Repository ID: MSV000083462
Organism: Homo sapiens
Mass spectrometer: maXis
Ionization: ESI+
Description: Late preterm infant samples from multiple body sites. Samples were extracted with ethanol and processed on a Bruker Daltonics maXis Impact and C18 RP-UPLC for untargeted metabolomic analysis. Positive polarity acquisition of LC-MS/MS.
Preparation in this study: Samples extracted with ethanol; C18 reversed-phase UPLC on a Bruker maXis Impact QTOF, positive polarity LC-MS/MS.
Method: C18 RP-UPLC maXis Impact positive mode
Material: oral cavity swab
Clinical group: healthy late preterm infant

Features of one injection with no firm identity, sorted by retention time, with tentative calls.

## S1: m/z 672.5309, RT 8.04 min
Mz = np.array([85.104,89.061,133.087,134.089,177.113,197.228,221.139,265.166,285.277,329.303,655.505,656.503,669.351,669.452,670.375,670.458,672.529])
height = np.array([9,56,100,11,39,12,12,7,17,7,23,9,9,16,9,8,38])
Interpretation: Likely formula C34H70O11 ([M+NH4]+, ion C34H74NO11+). Class: Organooxygen compounds. This scan alone may not settle the call. Confidence 0.84.
Annotated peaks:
- 89.061 = C4H9O2+
- 133.087 = C6H13O3+
- 177.113 = C8H17O4+
- 197.228 = C14H29+
- 221.139 = C10H21O5+
- 265.166 = C12H25O6+
- 285.277 = C18H37O2+
- 655.505 = C34H71O11+ (loss of NH3)
- 656.503 = C33H70NO11+ (loss of CH4)
- 672.529 = precursor
Structure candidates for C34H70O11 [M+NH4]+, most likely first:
- CCCCCCCCCCCCCCOCCOCCOCCOCCOCCOCCOCCOCCOCCOCCO: 40%
- not listed: 60%

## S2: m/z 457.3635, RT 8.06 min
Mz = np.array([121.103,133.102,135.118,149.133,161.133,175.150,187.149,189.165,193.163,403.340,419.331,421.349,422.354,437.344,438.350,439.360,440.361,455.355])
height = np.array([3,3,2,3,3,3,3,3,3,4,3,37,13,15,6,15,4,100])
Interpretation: Best ion formula, uncertain: C30H47O3+. The selected precursor is its M+2 isotope peak. Confidence 0.76.

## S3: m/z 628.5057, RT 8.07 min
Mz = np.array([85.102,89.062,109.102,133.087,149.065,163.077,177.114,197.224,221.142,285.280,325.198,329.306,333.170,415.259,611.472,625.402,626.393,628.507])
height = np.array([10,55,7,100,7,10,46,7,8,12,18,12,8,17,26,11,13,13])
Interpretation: Best ion formula, uncertain: C32H70NO10+. This scan alone may not settle the call. Confidence 0.72.
Annotated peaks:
- 85.102 = C6H13+
- 89.062 = C4H9O2+
- 109.102 = C8H13+
- 133.087 = C6H13O3+
- 163.077 = C10H11O2+
- 177.114 = C8H17O4+
- 285.280 = C18H37O2+
- 329.306 = C20H41O3+
- 415.259 = C18H39O10+
- 611.472 = C32H67O10+ (loss of NH3)
- 628.507 = precursor
Structure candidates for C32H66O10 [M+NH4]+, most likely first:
- CCCCCCCCCCCCCCOCCOCCOCCOCCOCCOCCOCCOCCOCCO: 30%
- CCCCCCCCOCCOCCOCCOCCOCCOCCOCCOCCOCCOCCCCCC: 4%
- CCCCCCCOCCOCCOCCOCCOCCOCCOCCOCCOCCOCCCCCCC: 3%
- not listed: 63%

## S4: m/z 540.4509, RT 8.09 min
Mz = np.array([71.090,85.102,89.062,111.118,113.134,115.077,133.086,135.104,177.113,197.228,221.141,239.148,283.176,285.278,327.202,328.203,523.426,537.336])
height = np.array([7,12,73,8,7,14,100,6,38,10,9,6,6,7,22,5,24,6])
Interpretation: Tentatively CCCCCCCCCCCCCCOCCOCCOCCOCCOCCOCCOCCO or a related isomer (C28H58O8, [M+NH4]+). This scan alone may not settle the call. Confidence 0.53.
Annotated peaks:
- 85.102 = C6H13+
- 111.118 = C8H15+
- 113.134 = C8H17+
- 115.077 = C6H11O2+
- 135.104 = C6H15O3+
- 197.228 = C14H29+
- 239.148 = C10H23O6+
- 283.176 = C12H27O7+
- 285.278 = C18H37O2+
- 327.202 = C14H31O8+
- 523.426 = C28H59O8+ (loss of NH3)
Structure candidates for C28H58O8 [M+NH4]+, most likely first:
- CCCCCCCCCCCCCCOCCOCCOCCOCCOCCOCCOCCO: 53%
- not listed: 47%

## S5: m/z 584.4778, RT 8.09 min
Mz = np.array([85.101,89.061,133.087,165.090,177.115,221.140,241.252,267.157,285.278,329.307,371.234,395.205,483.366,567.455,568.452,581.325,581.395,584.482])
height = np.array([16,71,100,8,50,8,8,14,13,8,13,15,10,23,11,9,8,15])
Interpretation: Tentatively CCCCCCCCCCCCCCOCCOCCOCCOCCOCCOCCOCCOCCO or a related isomer (C30H62O9, [M+NH4]+). Confidence 0.61.
Annotated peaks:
- 85.101 = C6H13+
- 89.061 = C4H9O2+
- 133.087 = C6H13O3+
- 165.090 = C10H13O2+
- 177.115 = C8H17O4+
- 221.140 = C10H21O5+
- 241.252 = C16H33O+
- 267.157 = C15H23O4+
- 285.278 = C18H37O2+
- 371.234 = C16H35O9+
- 567.455 = C30H63O9+ (loss of NH3)
- 584.482 = precursor
Structure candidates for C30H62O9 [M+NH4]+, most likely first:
- CCCCCCCCCCCCCCOCCOCCOCCOCCOCCOCCOCCOCCO: 61%
- not listed: 39%

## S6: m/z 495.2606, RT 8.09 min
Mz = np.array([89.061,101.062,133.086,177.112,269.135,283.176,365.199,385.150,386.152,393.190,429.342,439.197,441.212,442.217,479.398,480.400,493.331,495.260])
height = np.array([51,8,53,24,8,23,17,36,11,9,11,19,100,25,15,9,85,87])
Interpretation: Losses from the precursor: C4H8 to 439.197. By mass alone: 101.062 C5H9O2+, 89.061 C4H9O2+. Possible markers: 89.061 (polyethylene glycol unit). Formula: undetermined. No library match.

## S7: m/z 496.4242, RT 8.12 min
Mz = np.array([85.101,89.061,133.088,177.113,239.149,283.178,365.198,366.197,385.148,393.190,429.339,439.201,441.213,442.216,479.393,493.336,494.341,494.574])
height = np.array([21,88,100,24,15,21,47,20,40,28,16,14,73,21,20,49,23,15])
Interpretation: Best ion formula, uncertain: C26H58NO7+. This scan alone may not settle the call.

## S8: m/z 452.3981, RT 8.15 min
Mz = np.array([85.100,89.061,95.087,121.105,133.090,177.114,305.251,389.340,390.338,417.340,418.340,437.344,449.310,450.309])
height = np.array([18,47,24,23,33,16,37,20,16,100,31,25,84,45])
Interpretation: Composition C24H54NO6+; not identified further. This scan alone may not settle the call. Some main peaks are unassigned, so the spectrum may be mixed.

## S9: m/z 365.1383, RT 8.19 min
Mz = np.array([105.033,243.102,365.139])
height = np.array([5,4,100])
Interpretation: Likely formula C20H22O5 ([M+Na]+, ion C20H22NaO5+). This scan alone may not settle the call. Confidence 0.71.

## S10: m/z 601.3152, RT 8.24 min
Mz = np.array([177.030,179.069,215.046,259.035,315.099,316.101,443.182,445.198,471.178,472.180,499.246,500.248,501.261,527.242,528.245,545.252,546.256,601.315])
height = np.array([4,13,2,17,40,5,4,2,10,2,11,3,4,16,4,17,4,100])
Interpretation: Likely formula C28H51O10P ([M+Na]+, ion C28H51NaO10P+). This scan alone may not settle the call. Confidence 0.79.
Annotated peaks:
- 179.069 = C8H12NaO3+
- 443.182 = C19H33NaO8P+ (loss of C9H18O2)
- 471.178 = C20H33NaO9P+ (loss of C8H18O)
- 527.242 = C24H41NaO9P+ (loss of C4H10O)
- 545.252 = C24H43NaO10P+ (loss of C4H8)
- 601.315 = precursor

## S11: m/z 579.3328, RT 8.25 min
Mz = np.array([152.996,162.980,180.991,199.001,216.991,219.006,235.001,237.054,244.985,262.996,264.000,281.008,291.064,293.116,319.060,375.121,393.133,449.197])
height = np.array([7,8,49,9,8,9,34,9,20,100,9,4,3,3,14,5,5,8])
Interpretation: Likely formula C28H51O10P ([M+H]+, ion C28H52O10P+). This scan alone may not settle the call. Confidence 0.78.
Annotated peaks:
- 152.996 = C3H6O5P+
- 162.980 = C4H4O5P+
- 180.991 = C4H6O6P+
- 216.991 = C7H6O6P+
- 219.006 = C7H8O6P+
- 244.985 = C8H6O7P+
- 393.133 = C16H26O9P+ (loss of C12H26O)
- 449.197 = C20H34O9P+ (loss of C8H18O)
Structure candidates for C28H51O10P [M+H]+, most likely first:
- CCCCOC(=O)CC(C(=O)OCCCC)P(=O)(OCCCC)C(CC(=O)OCCCC)C(=O)OCCCC (in silico): 13%
- not listed: 87%

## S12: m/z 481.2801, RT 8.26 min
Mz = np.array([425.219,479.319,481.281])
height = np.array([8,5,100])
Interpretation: Likely formula C24H42O8 ([M+Na]+, ion C24H42NaO8+). Another ion of the same compound would help confirm this. Confidence 0.90.
Annotated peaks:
- 425.219 = C20H34NaO8+ (loss of C4H8)
- 481.281 = precursor

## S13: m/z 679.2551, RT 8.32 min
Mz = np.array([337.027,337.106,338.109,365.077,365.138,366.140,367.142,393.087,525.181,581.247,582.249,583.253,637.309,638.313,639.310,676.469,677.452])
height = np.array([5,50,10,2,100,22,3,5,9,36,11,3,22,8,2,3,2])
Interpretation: Tentative formulas, best first: C40H39O10+ 0.16. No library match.

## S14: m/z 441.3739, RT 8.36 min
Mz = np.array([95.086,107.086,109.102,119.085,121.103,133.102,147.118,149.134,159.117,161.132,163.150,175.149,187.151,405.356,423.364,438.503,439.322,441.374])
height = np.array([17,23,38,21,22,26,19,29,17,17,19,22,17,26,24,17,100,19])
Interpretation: Likely formula C30H48O2 ([M+H]+, ion C30H49O2+). This scan alone may not settle the call. Confidence 0.76.
Annotated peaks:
- 95.086 = C7H11+
- 107.086 = C8H11+
- 109.102 = C8H13+
- 119.085 = C9H11+
- 121.103 = C9H13+
- 133.102 = C10H13+
- 147.118 = C11H15+
- 149.134 = C11H17+
- 159.117 = C12H15+
- 161.132 = C12H17+
- 163.150 = C12H19+
- 175.149 = C13H19+
- 187.151 = C14H19+
- 405.356 = C30H45+ (loss of 2 H2O)
- 423.364 = C30H47O+ (loss of H2O)
- 441.374 = precursor

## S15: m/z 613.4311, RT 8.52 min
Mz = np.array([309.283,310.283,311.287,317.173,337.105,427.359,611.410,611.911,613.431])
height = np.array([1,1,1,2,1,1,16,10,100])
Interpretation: Best ion formula, uncertain: C32H62NaO9+. Another ion of the same compound would help confirm this.

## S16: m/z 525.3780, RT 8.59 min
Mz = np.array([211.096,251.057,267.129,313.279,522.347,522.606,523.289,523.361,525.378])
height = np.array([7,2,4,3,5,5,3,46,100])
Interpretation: Likely formula C28H54O7 ([M+Na]+, ion C28H54NaO7+).

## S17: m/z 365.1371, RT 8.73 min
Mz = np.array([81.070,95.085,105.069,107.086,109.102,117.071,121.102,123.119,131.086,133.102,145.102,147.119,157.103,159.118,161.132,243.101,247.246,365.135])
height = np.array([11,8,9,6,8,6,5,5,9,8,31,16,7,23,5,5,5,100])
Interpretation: Tentatively Di(propylene glycol) dibenzoate, CC(COCC(C)OC(=O)c1ccccc1)OC(=O)c1ccccc1 (C20H22O5, [M+Na]+). Class: Benzene and substituted derivatives. Another ion of the same compound would help confirm this. Confidence 0.57.
Annotated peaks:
- 81.070 = C6H9+
- 107.086 = C8H11+
- 109.102 = C8H13+
- 117.071 = C9H9+
- 121.102 = C9H13+
- 123.119 = C9H15+
- 131.086 = C10H11+
- 133.102 = C10H13+
- 145.102 = C11H13+
- 147.119 = C11H15+
- 157.103 = C12H13+
- 159.118 = C12H15+
- 365.135 = precursor

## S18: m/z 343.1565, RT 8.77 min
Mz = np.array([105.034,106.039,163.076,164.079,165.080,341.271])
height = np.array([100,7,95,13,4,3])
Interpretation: Tentatively Di(propylene glycol) dibenzoate, CC(COCC(C)OC(=O)c1ccccc1)OC(=O)c1ccccc1 (C20H22O5, [M+H]+). Confidence 0.61.
Annotated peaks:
- 105.034 = C7H5O+
- 163.076 = C10H11O2+ (loss of C10H12O3)
Structure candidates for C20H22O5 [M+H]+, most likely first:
- Di(propylene glycol) dibenzoate, CC(COCC(C)OC(=O)c1ccccc1)OC(=O)c1ccccc1: 61%
- 2-(2-benzoyloxypropoxy)propyl benzoate, CC(COC(=O)c1ccccc1)OCC(C)OC(=O)c1ccccc1: 11%
- 3-(3-benzoyloxypropoxy)propyl benzoate, O=C(OCCCOCCCOC(=O)c1ccccc1)c1ccccc1: 10%
- 2-(1-benzoyloxypropan-2-yloxy)propyl benzoate, CC(COC(=O)c1ccccc1)OC(C)COC(=O)c1ccccc1: 9%
- not listed: 9%

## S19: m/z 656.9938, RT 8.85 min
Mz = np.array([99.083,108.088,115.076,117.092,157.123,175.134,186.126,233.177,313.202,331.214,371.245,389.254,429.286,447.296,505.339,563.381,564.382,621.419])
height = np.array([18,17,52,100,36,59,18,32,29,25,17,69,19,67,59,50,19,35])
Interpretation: By mass alone: 99.083 C6H11O+. Formula: undetermined. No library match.

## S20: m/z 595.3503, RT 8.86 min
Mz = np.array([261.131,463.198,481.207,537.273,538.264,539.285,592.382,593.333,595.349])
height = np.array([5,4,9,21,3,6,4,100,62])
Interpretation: Tentative formulas, best first: C32H51O10+ 0.34. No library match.

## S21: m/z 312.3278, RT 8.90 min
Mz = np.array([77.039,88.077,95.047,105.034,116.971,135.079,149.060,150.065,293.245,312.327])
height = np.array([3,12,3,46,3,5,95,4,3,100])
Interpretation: Composition C20H42NO+; not identified further. This scan alone may not settle the call.

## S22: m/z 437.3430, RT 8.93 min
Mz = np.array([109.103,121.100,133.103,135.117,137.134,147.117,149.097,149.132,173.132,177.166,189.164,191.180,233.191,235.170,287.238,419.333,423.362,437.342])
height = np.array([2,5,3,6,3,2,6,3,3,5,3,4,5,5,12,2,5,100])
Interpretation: Composition C30H45O2+; not identified further. This scan alone may not settle the call. Confidence 0.98.
Annotated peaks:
- 109.103 = C8H13+
- 121.100 = C9H13+
- 133.103 = C10H13+
- 135.117 = C10H15+
- 137.134 = C10H17+
- 147.117 = C11H15+
- 149.097 = C10H13O+
- 149.132 = C11H17+
- 173.132 = C13H17+
- 177.166 = C13H21+
- 189.164 = C14H21+
- 191.180 = C14H23+
- 233.191 = C16H25O+
- 235.170 = C15H23O2+
- 287.238 = C20H31O+ (loss of C10H14O)
- 419.333 = C30H43O+ (loss of H2O)
- 437.342 = precursor
Structure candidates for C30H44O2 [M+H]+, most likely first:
- CC1CCC2(C)CCC3(C)C(=CC(=O)C4C5(C)C=CC(=O)C(C)(C)C5CCC43C)C2C1C (in silico): 5%
- CC1(C)CCC2(C)CCC3(C)C(=CC(=O)C4C5(C)C=CC(=O)C(C)(C)C5CCC43C)C2C1 (in silico): 5%
- not listed: 90%

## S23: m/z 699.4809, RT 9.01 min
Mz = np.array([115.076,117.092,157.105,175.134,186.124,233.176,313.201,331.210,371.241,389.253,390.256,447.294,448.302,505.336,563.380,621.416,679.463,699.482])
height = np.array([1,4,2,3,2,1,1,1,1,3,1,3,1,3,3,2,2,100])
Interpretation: Tentatively the lipid PC 30:4 (C38H68NO8P, [M+H]+). The selected precursor is its M+1 isotope peak. Confidence 0.50.

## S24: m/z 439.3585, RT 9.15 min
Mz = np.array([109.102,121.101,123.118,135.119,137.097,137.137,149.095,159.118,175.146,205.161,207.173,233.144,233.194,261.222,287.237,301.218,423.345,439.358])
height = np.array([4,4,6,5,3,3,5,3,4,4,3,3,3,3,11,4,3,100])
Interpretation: Best ion formula, uncertain: C30H47O2+. Confidence 0.89.
Annotated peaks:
- 109.102 = C8H13+
- 121.101 = C9H13+
- 123.118 = C9H15+
- 135.119 = C10H15+
- 137.097 = C9H13O+
- 149.095 = C10H13O+
- 159.118 = C12H15+
- 205.161 = C14H21O+
- 233.194 = C16H25O+
- 261.222 = C18H29O+ (loss of C12H18O)
- 287.237 = C20H31O+ (loss of C10H16O)
- 301.218 = C20H29O2+ (loss of C10H18)
- 439.358 = precursor
Structure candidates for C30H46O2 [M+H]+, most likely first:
- Olean-12-ene-3,11-dione, CC1(C)CCC2(C)CCC3(C)C(=CC(=O)C4C5(C)CCC(=O)C(C)(C)C5CCC43C)C2C1: 7%
- CC1CCC2(C)CCC3(C)C(=CC(=O)C4C5(C)CCC(=O)C(C)(C)C5CCC43C)C2C1C: 5%
- CC1(C)C=C2C3CC(=O)C4C5(C)CCC(=O)C(C)(C)C5CCC4(C)C3(C)CCC2(C)CC1: 4%
- not listed: 84%

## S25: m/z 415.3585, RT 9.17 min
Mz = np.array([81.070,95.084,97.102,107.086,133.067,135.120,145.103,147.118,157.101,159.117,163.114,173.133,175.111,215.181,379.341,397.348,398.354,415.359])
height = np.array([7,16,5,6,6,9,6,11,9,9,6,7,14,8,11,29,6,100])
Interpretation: Likely formula C28H46O2 ([M+H]+, ion C28H47O2+). Confidence 0.75.
Annotated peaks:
- 81.070 = C6H9+
- 97.102 = C7H13+
- 107.086 = C8H11+
- 133.067 = C9H9O+
- 145.103 = C11H13+
- 147.118 = C11H15+
- 157.101 = C12H13+
- 159.117 = C12H15+
- 163.114 = C11H15O+
- 173.133 = C13H17+
- 175.111 = C12H15O+
- 215.181 = C16H23+
- 379.341 = C28H43+ (loss of 2 H2O)
- 397.348 = C28H45O+ (loss of H2O)
- 415.359 = precursor
Structure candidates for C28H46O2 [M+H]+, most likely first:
- CC(C)C(C)CCC(C)C1CCC2C3C(C=O)=C4CC(O)CCC4(C)C3CCC12C: 21%
- CCC(CCCC1CCC2C3C(=O)C=C4CC(O)CCC4(C)C3CCC12C)C(C)C: 6%
- CC(CCCC(C)(C)C)C1CCC2C3C(=O)C=C4CC(O)CCC4(C)C3CCC12C: 4%
- not listed: 69%
